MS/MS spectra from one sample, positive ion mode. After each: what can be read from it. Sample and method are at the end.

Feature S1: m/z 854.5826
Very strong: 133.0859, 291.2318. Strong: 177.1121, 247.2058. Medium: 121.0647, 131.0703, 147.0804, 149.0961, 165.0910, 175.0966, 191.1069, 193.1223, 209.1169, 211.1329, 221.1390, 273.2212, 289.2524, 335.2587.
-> [M+NH4]+ of C43H80O15; a weak lead is CCCCCCCCCc1ccc(OCCOCCOCCOCCOCCOCCOCCOCCOCCOCCOCCOCCOCCOCCO)cc1 or something close to it. Likely class: Phenol ethers. (p = 0.52). Observed at 6.1 min.
Possible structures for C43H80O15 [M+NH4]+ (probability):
23% CCCCCCCCCc1ccc(OCCOCCOCCOCCOCCOCCOCCOCCOCCOCCOCCOCCOCCOCCO)cc1
4% CCC(C)CCC(CC)c1ccc(OCCOCCOCCOCCOCCOCCOCCOCCOCCOCCOCCOCCOCCOCCO)cc1
3% CCCCCCC(C)(C)c1ccc(OCCOCCOCCOCCOCCOCCOCCOCCOCCOCCOCCOCCOCCOCCO)cc1
70% other
Assigned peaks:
121.0647 = C8H9O+
131.0703 = C6H11O3+
133.0859 = C6H13O3+
147.0804 = C10H11O+
149.0961 = C10H13O+
165.0910 = C10H13O2+
175.0966 = C8H15O4+
177.1121 = C8H17O4+
191.1069 = C12H15O2+
193.1223 = C12H17O2+
209.1169 = C12H17O3+
211.1329 = C12H19O3+
221.1390 = C10H21O5+
247.2058 = C17H27O+
273.2212 = C19H29O+
289.2524 = C20H33O+
291.2318 = C19H31O2+
335.2587 = C21H35O3+

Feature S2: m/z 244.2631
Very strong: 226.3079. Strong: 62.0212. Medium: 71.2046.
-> Composition C15H34NO+; not identified further. This scan alone may not settle the call. Some main peaks are unassigned, so the spectrum may be mixed. Observed at 6.3 min.

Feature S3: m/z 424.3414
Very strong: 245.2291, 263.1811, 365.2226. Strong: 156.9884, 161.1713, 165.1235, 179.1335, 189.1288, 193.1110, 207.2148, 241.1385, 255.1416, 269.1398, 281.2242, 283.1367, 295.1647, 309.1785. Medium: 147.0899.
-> Ion formula probably C25H46NO4+. This scan alone may not settle the call. Some main peaks are unassigned, so the spectrum may be mixed. Observed at 6.5 min.

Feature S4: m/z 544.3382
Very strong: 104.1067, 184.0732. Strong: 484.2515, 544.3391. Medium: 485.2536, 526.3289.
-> Probably LPC 20:4, C28H50NO7P, as [M+H]+. (p = 0.75). Observed at 6.8 min.
Assigned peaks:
104.1067 = C5H14NO+
184.0732 = C5H15NO4P+
526.3289 = C28H49NO6P+ (H2O lost)
544.3391 = C28H51NO7P+ (precursor)

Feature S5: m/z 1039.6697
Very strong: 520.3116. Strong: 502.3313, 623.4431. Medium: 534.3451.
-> Ion formula probably C52H101N2O14P2+. This scan alone may not settle the call. Some main peaks are unassigned, so the spectrum may be mixed. Observed at 6.8 min.

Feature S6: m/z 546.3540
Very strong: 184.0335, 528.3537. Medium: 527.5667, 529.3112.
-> Ion formula probably C28H53NO7P+. This scan alone may not settle the call. Some main peaks are unassigned, so the spectrum may be mixed. Observed at 6.9 min.

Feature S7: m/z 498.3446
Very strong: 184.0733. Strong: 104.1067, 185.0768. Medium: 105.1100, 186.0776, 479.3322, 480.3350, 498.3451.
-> Composition C24H51NO7P+; not identified further. Likely class: Glycerophospholipids. The selected precursor is its M+2 isotope peak. (p = 0.92). Observed at 7.4 min.

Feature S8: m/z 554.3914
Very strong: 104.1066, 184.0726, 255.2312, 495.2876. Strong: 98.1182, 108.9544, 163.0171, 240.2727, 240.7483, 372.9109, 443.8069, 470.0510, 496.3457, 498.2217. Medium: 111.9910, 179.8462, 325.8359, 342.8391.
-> Ion formula probably C26H57N3O7P+. This scan alone may not settle the call. Observed at 7.5 min.

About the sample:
Organism or sample type: Homo sapiens
Method: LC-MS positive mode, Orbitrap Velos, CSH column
Extract: modified Folch chloroform/methanol
Material: plasma
Study: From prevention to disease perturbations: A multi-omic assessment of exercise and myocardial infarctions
